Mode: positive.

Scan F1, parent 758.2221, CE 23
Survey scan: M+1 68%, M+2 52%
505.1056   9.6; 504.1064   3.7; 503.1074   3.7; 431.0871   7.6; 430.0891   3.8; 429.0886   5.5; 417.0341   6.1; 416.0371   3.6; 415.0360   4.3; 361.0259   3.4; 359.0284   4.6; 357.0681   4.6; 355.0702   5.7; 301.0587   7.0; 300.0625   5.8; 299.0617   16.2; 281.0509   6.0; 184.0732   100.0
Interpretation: Reads as siloxane background ion. A better scan would help confirm this. Confidence 0.93. tR 512 s.

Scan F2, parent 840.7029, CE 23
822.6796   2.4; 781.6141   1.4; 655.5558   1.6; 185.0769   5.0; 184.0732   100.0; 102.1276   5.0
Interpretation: Likely the lipid SM 44:3;O2 (C49H95N2O6P, [M+H]+). What was isolated is the M+1 isotope of that ion. Confidence 0.79. The spectrum may be mixed. tR 512 s.

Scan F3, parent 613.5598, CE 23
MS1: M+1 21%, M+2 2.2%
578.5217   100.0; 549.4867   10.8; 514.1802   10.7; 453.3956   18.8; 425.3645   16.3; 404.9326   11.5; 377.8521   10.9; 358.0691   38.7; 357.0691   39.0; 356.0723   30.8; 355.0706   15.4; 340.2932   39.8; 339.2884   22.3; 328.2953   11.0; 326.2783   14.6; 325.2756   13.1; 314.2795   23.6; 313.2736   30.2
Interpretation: Composition C37H74NO5+; not identified further. What was isolated is the M+1 isotope of that ion. tR 513 s.

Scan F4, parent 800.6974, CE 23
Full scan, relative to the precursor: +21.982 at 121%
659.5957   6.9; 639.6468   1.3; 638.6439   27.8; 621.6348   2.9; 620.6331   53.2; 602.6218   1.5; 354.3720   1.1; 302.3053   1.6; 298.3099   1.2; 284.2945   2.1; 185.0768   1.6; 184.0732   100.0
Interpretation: Mass differences fit C6H10O5 to 638.6439, C6H12O6 to 620.6331. No formula scored well. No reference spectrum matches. tR 516 s.

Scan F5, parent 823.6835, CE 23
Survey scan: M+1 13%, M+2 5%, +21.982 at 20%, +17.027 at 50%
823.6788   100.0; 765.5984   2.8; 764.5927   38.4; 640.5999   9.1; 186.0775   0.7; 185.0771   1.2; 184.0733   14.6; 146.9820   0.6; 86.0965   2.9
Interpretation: Best ion formula, uncertain: C45H94N2O8P+. What was isolated is the M+2 isotope of that ion. tR 518 s.

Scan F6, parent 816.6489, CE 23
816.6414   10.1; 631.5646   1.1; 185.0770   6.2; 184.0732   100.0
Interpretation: A weak lead: PC 38:1, C46H90NO8P, [M+H]+. Confidence 0.60. The spectrum may be mixed. tR 519 s.
Assigned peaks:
  184.0732 = C5H15NO4P+
  816.6414 = C46H91NO8P+ precursor

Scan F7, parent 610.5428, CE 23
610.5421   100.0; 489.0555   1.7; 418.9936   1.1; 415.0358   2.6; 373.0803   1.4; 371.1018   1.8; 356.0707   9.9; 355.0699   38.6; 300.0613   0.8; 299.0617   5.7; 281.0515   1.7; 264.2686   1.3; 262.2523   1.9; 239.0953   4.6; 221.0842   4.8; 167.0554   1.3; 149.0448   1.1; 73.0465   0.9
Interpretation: Reads as siloxane background ion. Confidence 0.95. The spectrum may be mixed. tR 523 s.

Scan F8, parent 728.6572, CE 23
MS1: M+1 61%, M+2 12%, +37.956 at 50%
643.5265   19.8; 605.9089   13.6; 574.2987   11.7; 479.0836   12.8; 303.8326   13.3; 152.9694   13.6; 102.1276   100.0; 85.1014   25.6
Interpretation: Best ion formula, uncertain: C44H88NO6+. What was isolated is the M+2 isotope of that ion. Confidence 0.68. tR 523 s.

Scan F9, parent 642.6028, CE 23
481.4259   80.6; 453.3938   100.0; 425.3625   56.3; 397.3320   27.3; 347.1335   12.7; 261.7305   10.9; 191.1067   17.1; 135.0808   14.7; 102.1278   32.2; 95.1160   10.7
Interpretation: Best ion formula, uncertain: C39H80NO5+. This spectrum alone may not be enough to confirm it. Some main peaks are unassigned, so the spectrum may be mixed. The spectrum may be mixed. tR 523 s.

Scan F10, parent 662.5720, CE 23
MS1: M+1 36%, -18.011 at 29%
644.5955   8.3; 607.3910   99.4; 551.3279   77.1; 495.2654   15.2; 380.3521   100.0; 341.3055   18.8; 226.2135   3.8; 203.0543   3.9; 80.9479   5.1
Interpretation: Composition C41H76NO5+; not identified further. Some main peaks are unassigned, so the spectrum may be mixed. tR 524 s.

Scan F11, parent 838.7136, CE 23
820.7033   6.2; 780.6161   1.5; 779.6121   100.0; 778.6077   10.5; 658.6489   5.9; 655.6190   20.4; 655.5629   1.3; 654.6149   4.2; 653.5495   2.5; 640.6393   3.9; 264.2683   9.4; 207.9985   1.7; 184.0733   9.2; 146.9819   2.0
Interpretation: Composition C50H96NO8+; not identified further. A better scan would help confirm this. Some main peaks are unassigned, so the spectrum may be mixed. The spectrum may be mixed. tR 525 s.

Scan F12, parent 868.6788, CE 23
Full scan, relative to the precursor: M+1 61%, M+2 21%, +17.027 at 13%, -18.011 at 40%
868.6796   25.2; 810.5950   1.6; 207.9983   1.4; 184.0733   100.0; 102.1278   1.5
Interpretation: Likely the lipid PC 42:3 (C50H94NO8P, [M+H]+). Confidence 0.84. tR 525 s.
Assigned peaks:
  184.0733 = C5H15NO4P+
  868.6796 = C50H95NO8P+ precursor

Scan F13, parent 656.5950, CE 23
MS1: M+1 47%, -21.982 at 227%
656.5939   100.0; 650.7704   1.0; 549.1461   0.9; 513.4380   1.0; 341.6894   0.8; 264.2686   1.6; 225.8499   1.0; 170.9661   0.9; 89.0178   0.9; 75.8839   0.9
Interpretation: Composition C41H79NNaO3+; not identified further. Another ion of the same compound would help confirm this. tR 525 s.

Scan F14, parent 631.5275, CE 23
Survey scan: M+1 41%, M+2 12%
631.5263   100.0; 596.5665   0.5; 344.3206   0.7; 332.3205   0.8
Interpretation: Composition C38H72NaO5+; not identified further. Another ion of the same compound would help confirm this. tR 526 s.

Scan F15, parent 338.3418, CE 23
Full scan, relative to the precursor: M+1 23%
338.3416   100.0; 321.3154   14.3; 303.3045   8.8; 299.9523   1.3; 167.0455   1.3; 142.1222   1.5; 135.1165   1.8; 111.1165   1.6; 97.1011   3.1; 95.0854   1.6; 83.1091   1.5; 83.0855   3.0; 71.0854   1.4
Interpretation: A weak lead: FA 22:1 amide, C22H43NO, [M+H]+. Confidence 0.69. tR 526 s.
Assigned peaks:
  71.0854 = C5H11+
  83.0855 = C6H11+
  95.0854 = C7H11+
  97.1011 = C7H13+
  111.1165 = C8H15+
  135.1165 = C10H15+
  142.1222 = C8H16NO+
  303.3045 = C22H39+ loss of H2O + NH3
  321.3154 = C22H41O+ loss of NH3
  338.3416 = C22H44NO+ precursor

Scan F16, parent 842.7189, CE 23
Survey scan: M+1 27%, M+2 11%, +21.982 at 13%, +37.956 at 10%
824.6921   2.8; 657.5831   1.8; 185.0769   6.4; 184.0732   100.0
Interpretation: [M+H]+ of SM 44:2;O2, C49H97N2O6P. What was isolated is the M+1 isotope of that ion. Confidence 0.91. tR 528 s.

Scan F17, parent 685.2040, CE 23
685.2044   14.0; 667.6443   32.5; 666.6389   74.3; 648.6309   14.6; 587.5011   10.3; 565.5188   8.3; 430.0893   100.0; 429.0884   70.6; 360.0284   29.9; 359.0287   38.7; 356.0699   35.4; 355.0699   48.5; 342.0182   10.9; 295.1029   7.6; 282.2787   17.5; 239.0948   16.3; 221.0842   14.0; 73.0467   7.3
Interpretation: Reads as siloxane background ion. Confidence 0.95. The spectrum may be mixed. tR 528 s.

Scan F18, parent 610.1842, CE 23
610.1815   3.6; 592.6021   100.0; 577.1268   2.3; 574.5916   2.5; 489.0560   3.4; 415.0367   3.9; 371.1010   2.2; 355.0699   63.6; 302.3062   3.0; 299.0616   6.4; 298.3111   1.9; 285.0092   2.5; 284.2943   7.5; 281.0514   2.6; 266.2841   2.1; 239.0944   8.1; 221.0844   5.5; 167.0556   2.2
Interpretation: Reads as siloxane background ion. Confidence 0.95. The spectrum may be mixed. tR 529 s.

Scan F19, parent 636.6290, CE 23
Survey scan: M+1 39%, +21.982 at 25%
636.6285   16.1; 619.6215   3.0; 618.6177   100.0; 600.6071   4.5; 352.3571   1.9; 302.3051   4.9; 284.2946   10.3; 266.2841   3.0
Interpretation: A weak lead: Cer 41:1;O2, C41H81NO3, [M+H]+. Confidence 0.54. tR 531 s.
Assigned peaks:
  284.2946 = C18H38NO+
  302.3051 = C18H40NO2+
  600.6071 = C41H78NO+ loss of 2 H2O
  618.6177 = C41H80NO2+ loss of H2O
  636.6285 = C41H82NO3+ precursor

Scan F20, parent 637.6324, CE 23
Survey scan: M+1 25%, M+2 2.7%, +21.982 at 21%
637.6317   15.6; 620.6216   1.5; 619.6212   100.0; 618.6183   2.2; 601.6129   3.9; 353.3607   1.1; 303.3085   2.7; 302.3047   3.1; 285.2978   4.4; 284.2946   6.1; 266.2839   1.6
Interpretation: Best ion formula, uncertain: C41H82NO3+. What was isolated is the M+1 isotope of that ion. tR 533 s.

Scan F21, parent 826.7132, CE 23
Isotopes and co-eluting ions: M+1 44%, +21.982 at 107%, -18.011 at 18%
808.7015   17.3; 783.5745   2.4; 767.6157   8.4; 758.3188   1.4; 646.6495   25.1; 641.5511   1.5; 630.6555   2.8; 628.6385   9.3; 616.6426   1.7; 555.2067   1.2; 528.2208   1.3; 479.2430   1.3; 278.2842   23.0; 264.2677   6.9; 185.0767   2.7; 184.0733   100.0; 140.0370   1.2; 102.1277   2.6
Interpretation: Mass differences fit H2O to 808.7015, C6H12O6 to 646.6495. No formula scored well. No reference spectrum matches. tR 533 s.

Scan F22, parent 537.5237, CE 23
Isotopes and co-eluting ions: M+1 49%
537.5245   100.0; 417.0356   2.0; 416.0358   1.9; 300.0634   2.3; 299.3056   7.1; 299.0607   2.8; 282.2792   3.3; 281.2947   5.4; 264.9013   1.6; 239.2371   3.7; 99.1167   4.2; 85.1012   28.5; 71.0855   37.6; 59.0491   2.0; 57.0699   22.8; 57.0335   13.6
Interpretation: Best ion formula, uncertain: C35H69O3+. Confidence 0.60. tR 536 s.
Assigned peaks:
  57.0335 = C3H5O+
  57.0699 = C4H9+
  59.0491 = C3H7O+
  71.0855 = C5H11+
  85.1012 = C6H13+
  99.1167 = C7H15+
  239.2371 = C16H31O+
  537.5245 = C35H69O3+ precursor

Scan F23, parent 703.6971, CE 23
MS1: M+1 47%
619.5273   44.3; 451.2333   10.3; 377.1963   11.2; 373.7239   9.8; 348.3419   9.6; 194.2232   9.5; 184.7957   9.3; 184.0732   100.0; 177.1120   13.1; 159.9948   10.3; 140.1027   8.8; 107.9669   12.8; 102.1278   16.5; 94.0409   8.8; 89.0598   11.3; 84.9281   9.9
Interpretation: No formula scored well. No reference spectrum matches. tR 536 s.

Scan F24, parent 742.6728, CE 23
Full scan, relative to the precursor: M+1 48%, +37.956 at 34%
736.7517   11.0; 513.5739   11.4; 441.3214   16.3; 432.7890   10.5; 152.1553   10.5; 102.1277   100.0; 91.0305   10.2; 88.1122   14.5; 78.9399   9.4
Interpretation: No formula scored well. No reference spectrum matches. tR 537 s.

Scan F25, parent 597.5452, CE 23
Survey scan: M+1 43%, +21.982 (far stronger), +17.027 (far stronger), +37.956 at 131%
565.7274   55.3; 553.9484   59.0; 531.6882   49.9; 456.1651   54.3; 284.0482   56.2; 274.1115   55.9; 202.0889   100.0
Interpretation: Best ion formula, uncertain: C37H73O5+. A better scan would help confirm this. Some main peaks are unassigned, so the spectrum may be mixed. tR 539 s.

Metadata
Source: Homo sapiens
Instrument: Thermo Orbitrap Exploris 240
Sample: material: cultured fibroblast cells; strain: HFF-hTERT fibroblasts; treatment: mock infection; time: 24 hours post infection; chromatography: Reversed phase; Phenomenex Kinetex C18 (100 x 2.1mm,2.6um); infection status: Uninfected
Project: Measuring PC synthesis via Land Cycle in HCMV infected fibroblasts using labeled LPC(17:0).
